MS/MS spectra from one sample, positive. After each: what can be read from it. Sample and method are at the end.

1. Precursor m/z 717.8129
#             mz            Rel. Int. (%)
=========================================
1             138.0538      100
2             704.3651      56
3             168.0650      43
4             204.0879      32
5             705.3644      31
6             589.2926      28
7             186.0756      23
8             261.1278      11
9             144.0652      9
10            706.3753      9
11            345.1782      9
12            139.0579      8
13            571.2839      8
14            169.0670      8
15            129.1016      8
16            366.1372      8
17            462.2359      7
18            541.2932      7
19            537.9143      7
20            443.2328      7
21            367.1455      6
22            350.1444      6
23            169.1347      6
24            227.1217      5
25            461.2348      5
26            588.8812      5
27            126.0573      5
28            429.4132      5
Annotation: Low-mass fragments fit 168.0650 C8H10NO3+, 144.0652 C6H10NO3+. Formula: undetermined. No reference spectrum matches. Retention 2.5 min.

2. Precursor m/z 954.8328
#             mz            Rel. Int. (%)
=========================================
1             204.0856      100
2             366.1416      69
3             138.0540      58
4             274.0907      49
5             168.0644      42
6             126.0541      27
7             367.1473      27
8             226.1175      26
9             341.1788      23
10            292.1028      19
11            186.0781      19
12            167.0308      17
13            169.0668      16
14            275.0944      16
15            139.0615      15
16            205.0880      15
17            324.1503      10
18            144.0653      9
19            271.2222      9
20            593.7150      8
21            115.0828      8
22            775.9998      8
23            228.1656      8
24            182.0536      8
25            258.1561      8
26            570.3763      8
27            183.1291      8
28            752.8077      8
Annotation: Low-mass fragments fit 144.0653 C6H10NO3+. Formula: undetermined. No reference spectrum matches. Retention 2.8 min.

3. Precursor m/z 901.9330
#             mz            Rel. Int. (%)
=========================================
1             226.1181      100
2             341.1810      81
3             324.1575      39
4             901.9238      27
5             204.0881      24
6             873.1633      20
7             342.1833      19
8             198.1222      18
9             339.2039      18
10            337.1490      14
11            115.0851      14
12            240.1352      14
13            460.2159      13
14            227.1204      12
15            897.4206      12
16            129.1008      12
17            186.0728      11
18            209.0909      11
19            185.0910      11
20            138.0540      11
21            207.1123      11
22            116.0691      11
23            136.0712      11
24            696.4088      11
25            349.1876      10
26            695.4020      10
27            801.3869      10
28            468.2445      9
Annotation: Low-mass fragments fit 116.0691 C5H10NO2+, 115.0851 C5H11N2O+. Formula: undetermined. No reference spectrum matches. Retention 2.9 min.

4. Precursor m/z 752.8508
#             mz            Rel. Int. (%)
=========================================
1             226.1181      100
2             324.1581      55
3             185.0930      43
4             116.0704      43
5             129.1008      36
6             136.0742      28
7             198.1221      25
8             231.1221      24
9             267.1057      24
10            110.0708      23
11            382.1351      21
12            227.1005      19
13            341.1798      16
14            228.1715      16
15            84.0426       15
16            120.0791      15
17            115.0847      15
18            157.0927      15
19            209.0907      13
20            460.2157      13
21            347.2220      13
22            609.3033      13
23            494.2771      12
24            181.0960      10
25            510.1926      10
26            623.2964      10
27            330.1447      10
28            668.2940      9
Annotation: Low-mass fragments fit 116.0704 C5H10NO2+. Formula: undetermined. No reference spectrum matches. Retention 3.0 min.

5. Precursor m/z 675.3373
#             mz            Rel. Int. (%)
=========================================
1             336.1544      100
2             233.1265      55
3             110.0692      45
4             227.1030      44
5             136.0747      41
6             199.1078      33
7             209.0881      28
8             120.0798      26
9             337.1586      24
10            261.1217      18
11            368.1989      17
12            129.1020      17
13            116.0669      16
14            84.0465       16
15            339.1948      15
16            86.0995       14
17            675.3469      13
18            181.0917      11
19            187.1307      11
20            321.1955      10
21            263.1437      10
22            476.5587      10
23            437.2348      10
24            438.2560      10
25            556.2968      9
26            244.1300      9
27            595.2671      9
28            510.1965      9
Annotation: Low-mass fragments fit 129.1020 C6H13N2O+, 120.0798 C8H10N+. Formula: undetermined. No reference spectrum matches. Retention 3.0 min.

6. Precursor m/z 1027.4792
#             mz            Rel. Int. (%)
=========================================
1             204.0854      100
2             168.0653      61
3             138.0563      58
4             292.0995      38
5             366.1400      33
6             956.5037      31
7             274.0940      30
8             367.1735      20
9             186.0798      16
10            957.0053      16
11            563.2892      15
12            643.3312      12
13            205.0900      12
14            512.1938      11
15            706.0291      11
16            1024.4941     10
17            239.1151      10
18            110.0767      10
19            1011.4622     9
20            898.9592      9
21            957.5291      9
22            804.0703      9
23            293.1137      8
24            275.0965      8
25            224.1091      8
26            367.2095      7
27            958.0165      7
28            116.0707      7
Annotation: Low-mass fragments fit 168.0653 C8H10NO3+, 116.0707 C5H10NO2+. Formula: undetermined. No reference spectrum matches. Retention 3.0 min.

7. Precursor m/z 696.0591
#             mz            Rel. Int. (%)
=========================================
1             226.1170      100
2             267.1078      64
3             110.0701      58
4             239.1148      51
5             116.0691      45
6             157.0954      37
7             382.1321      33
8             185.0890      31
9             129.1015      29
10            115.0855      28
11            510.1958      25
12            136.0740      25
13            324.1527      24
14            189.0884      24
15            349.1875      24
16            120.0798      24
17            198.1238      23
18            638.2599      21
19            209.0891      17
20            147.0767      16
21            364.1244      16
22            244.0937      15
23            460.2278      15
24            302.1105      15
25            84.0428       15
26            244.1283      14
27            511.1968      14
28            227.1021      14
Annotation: Low-mass fragments fit 120.0798 C8H10N+, 116.0691 C5H10NO2+, 115.0855 C5H11N2O+, 110.0701 C5H8N3+. Formula: undetermined. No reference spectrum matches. Retention 3.1 min.

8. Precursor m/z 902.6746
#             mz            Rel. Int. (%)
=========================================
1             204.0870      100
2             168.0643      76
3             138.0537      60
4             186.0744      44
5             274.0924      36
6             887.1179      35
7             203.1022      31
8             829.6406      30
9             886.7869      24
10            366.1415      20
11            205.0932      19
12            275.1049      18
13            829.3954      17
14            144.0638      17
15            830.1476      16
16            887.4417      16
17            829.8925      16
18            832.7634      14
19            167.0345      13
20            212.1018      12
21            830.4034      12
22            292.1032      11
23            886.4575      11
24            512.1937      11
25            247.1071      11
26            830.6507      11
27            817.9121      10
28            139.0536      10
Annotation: Low-mass fragments fit 144.0638 C6H10NO3+. Formula: undetermined. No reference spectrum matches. Retention 3.1 min.

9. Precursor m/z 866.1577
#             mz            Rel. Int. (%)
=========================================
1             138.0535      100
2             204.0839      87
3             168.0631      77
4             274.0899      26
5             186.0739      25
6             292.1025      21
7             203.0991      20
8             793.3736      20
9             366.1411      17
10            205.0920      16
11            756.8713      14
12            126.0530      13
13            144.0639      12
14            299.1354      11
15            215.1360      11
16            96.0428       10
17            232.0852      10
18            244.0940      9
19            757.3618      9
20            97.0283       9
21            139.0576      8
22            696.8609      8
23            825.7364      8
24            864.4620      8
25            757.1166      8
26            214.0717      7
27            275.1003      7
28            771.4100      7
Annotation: Low-mass fragments fit 144.0639 C6H10NO3+, 97.0283 C5H5O2+. Formula: undetermined. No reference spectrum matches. Retention 3.1 min.

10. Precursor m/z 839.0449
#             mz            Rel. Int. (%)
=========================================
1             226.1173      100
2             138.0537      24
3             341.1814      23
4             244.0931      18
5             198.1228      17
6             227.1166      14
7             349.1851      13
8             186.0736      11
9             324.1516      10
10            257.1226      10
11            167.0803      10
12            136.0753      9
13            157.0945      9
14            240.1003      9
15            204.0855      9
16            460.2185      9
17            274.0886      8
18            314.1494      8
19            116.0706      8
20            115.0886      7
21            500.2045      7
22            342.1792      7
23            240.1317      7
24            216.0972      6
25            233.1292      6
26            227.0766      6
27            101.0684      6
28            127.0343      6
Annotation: Low-mass fragments fit 136.0753 C8H10NO+, 116.0706 C5H10NO2+. Formula: undetermined. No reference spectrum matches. Retention 3.2 min.

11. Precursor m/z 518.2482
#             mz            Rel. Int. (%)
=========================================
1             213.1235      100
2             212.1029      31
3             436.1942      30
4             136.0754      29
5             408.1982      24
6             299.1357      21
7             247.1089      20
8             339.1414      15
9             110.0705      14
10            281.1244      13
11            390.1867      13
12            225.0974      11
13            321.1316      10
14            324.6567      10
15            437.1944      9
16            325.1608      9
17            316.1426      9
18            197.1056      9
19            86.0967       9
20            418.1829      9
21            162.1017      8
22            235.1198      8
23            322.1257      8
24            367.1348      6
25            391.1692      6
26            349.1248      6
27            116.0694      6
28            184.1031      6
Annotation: Low-mass fragments fit 136.0754 C8H10NO+, 116.0694 C5H10NO2+, 110.0705 C5H8N3+, 86.0967 C5H12N+. Formula: undetermined. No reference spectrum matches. Retention 3.2 min.

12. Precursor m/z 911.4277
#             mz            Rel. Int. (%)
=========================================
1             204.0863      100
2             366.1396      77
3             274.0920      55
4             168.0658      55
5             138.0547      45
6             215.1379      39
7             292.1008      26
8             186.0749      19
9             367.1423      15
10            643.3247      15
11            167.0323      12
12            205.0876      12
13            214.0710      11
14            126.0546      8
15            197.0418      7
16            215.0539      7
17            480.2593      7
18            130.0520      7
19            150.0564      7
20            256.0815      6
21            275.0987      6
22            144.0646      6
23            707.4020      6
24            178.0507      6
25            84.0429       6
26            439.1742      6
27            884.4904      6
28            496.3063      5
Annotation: Low-mass fragments fit 144.0646 C6H10NO3+, 138.0547 C7H8NO2+, 126.0546 C6H8NO2+. Formula: undetermined. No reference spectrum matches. Retention 3.2 min.

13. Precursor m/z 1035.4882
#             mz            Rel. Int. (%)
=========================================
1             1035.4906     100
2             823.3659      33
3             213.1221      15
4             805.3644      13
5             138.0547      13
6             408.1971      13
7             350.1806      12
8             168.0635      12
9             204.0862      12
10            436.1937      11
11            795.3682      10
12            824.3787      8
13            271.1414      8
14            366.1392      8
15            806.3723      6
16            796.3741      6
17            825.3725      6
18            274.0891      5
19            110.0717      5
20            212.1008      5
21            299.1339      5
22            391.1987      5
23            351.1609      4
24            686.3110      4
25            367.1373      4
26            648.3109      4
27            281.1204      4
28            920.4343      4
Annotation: Low-mass fragments fit 138.0547 C7H8NO2+. Formula: undetermined. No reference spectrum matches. Retention 3.2 min.

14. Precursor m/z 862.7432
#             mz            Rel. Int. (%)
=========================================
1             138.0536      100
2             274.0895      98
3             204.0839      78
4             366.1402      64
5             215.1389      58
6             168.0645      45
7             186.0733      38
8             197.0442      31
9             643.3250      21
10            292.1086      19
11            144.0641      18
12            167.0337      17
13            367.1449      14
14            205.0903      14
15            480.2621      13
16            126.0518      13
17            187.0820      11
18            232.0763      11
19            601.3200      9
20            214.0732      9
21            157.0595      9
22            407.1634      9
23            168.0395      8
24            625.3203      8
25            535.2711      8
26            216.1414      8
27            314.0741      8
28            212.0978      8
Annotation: Low-mass fragments fit 157.0595 C6H9N2O3+, 144.0641 C6H10NO3+. Formula: undetermined. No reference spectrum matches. Retention 3.2 min.

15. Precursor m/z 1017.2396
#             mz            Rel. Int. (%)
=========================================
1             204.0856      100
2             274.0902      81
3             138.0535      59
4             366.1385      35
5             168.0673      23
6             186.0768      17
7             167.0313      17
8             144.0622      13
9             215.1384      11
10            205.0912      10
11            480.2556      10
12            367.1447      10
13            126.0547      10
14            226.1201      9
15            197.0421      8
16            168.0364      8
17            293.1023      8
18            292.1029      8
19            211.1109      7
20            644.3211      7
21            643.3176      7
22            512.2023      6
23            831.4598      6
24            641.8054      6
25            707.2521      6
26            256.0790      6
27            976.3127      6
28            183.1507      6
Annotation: Low-mass fragments fit 126.0547 C6H8NO2+. Formula: undetermined. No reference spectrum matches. Retention 3.3 min.

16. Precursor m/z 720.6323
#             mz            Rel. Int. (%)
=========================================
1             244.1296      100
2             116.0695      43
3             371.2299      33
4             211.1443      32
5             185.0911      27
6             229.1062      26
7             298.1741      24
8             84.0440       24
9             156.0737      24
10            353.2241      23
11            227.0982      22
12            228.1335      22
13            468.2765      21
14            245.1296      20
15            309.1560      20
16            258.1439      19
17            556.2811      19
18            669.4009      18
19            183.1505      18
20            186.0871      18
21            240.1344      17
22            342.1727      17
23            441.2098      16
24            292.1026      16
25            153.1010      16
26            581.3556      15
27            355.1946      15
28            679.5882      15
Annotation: Low-mass fragments fit 116.0695 C5H10NO2+, 84.0440 C4H6NO+. Formula: undetermined. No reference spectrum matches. Retention 3.3 min.

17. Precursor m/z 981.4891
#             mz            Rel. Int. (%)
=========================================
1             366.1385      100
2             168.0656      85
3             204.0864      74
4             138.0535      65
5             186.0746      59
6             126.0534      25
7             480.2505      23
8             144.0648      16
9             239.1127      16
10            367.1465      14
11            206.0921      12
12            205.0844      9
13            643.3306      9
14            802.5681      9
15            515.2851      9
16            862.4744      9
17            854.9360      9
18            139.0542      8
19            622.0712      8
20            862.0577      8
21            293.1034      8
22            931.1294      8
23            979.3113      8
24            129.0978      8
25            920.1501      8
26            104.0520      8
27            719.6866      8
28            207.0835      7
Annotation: Low-mass fragments fit 168.0656 C8H10NO3+, 144.0648 C6H10NO3+. Formula: undetermined. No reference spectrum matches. Retention 3.4 min.

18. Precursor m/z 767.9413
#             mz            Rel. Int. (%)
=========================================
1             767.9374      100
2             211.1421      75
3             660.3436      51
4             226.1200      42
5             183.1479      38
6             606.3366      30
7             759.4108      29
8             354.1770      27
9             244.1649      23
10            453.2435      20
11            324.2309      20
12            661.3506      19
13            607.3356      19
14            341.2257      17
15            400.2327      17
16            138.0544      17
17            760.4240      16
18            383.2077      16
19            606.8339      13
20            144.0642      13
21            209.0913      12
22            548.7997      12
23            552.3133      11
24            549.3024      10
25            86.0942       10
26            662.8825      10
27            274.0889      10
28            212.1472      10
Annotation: Low-mass fragments fit 144.0642 C6H10NO3+, 138.0544 C7H8NO2+. Formula: undetermined. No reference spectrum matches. Retention 3.5 min.

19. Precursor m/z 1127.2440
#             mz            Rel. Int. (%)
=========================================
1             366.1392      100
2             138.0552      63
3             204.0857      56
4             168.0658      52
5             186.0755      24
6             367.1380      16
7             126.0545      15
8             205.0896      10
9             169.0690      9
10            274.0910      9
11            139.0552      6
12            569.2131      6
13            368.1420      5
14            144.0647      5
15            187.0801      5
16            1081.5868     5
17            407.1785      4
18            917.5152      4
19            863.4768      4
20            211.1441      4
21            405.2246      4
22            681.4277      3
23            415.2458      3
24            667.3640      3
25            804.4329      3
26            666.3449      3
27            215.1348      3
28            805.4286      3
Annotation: Low-mass fragments fit 144.0647 C6H10NO3+, 126.0545 C6H8NO2+. Formula: undetermined. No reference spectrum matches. Retention 3.6 min.

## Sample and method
Sample origin: Homo sapiens
Acquired on: maXis
Method: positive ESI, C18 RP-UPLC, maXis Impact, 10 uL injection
Material: breast milk
Extract: methanol-water (4:1)
Clinical group: healthy
Keywords: breast milk, GNPS, SEED CMI
